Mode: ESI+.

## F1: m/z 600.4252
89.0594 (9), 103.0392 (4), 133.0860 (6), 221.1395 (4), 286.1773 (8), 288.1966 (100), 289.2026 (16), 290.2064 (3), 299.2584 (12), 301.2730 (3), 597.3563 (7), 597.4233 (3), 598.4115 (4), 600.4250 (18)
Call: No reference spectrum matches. No formula scored well. Fragments with one fitting formula: 133.0860 C6H13O3+, 89.0594 C4H9O2+. tR 6.6 min.

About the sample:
Species: Homo sapiens
Instrument: maXis
Study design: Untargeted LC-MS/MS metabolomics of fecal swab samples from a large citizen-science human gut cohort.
Extract: 90% ethanol, resuspended in 50% methanol
Material: feces
Dataset: AmericanGut3K dataset
MassIVE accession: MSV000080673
